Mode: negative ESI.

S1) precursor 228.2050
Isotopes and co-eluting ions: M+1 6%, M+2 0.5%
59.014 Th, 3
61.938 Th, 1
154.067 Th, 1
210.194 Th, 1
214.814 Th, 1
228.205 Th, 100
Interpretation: Likely formula C14H28O2 ([M-H]-, ion C14H27O2-). The selected precursor is its M+1 isotope peak. Confidence 0.76. Retention time: 1.2 min. CE 35.

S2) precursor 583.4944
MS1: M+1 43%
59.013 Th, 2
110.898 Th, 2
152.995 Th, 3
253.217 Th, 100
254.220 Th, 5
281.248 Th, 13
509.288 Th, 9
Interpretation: Tentative composition C35H67O6-. Confidence 0.69. Retention time: 1.1 min. CE 35.
Peaks:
281.248 = C18H33O2-
253.217 = C16H29O2-

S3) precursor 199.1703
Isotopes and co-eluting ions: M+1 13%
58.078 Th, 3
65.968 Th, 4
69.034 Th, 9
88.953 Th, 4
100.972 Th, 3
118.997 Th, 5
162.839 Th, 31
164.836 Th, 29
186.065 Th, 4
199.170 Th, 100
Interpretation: Likely formula C12H24O2 ([M-H]-, ion C12H23O2-). Retention time: 1.2 min. CE 35.

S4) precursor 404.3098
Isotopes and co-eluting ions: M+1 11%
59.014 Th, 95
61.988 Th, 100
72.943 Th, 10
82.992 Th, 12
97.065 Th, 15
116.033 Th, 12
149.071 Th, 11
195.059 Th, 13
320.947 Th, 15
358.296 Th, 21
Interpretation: Tentative composition C22H43O6-. The selected precursor is its M+1 isotope peak. Retention time: 1.2 min. CE 35.

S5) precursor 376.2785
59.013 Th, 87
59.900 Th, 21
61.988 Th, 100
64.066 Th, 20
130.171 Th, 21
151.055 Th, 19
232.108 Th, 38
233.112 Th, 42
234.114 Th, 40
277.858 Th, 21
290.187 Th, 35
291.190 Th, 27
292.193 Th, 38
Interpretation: Tentative composition C20H39O6-. The selected precursor is its M+1 isotope peak. The spectrum may be mixed. Retention time: 1.2 min. CE 35.

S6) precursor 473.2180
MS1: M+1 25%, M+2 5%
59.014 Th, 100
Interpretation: Tentative composition C26H33O8-. A better scan would help confirm this. Confidence 0.88. Retention time: 1.2 min. CE 35.
Peaks:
59.014 = C2H3O2-

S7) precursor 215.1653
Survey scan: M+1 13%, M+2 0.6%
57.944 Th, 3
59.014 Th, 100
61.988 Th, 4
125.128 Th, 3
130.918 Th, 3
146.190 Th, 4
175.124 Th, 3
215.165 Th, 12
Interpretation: Tentatively 3-hydroxylauric acid, CCCCCCCCCC(O)CC(=O)O or a related isomer (C12H24O3, [M-H]-). Confidence 0.56. Retention time: 1.2 min. CE 35.
Peaks:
215.165 = precursor
59.014 = C2H3O2-
Possible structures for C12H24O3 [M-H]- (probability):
3-hydroxylauric acid, CCCCCCCCCC(O)CC(=O)O, p=56%
other, p=44%

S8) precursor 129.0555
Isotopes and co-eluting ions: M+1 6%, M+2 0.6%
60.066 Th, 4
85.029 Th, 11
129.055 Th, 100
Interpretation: Composition C6H9O3-; not identified further. A better scan would help confirm this. Confidence 0.98. Retention time: 1.2 min. CE 35.
Peaks:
129.055 = precursor
85.029 = C4H5O2- loss of C2H4O

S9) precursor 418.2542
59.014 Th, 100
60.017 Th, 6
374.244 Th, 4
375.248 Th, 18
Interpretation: No annotation. The spectrum may be mixed. Retention time: 1.2 min. CE 35.

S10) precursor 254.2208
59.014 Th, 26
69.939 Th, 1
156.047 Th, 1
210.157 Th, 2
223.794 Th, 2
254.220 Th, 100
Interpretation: Composition C16H29O2-; not identified further. The selected precursor is its M+1 isotope peak. Confidence 0.90. Retention time: 1.2 min. CE 35.

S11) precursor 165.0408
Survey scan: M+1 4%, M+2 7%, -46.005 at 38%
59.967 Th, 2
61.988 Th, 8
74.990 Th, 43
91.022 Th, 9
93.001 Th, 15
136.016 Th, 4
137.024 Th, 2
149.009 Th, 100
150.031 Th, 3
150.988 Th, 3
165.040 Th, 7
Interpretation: Tentative composition C5H9O6-. A better scan would help confirm this. Confidence 0.68. Retention time: 1.2 min. CE 35.
Peaks:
165.040 = precursor
149.009 = C4H5O6- loss of CH4

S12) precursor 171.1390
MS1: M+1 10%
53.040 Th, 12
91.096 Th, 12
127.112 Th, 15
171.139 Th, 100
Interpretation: Likely formula C10H20O2 ([M-H]-, ion C10H19O2-). Confidence 0.75. Retention time: 1.2 min. CE 35.
Peaks:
171.139 = precursor
127.112 = C8H15O- loss of C2H4O
53.040 = C4H5-

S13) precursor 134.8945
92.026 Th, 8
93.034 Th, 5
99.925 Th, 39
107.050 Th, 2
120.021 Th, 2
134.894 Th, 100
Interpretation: No confident match or formula. Retention time: 1.2 min. CE 35.

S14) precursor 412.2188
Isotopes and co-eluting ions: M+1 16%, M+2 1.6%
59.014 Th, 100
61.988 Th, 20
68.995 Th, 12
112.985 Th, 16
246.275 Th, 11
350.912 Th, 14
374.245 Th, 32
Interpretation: Tentative composition C21H33ClN3O3-. The selected precursor is its M+2 isotope peak. Confidence 0.72. Retention time: 1.1 min. CE 35.

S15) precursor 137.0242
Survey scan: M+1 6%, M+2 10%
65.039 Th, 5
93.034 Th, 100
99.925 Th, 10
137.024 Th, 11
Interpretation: Likely formula C7H6O3 ([M-H]-, ion C7H5O3-). Class: Benzene and substituted derivatives. Confidence 0.96. Retention time: 1.2 min. CE 35.
Peaks:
137.024 = precursor
93.034 = C6H5O- loss of CO2
65.039 = C5H5- loss of C2O3
Possible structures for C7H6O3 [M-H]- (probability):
Salicylic acid, O=C(O)c1ccccc1O, p=30%
4-Hydroxybenzoic acid, O=C(O)c1ccc(O)cc1, p=7%
3,4-Dihydroxybenzaldehyde, O=Cc1ccc(O)c(O)c1, p=4%
other, p=59%

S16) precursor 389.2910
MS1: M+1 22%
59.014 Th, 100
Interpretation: Tentative composition C21H41O6-. Confidence 0.82. Retention time: 1.2 min. CE 35.
Peaks:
59.014 = C2H3O2-

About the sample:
Source: Vibrio cholerae
MS platform: Thermo Fusion Orbitrap
Material: bacterial cells
Strain: N16961 background
Method: hilic neg
Genotype: wild type
Sample: sample source: Bacterial origin
Data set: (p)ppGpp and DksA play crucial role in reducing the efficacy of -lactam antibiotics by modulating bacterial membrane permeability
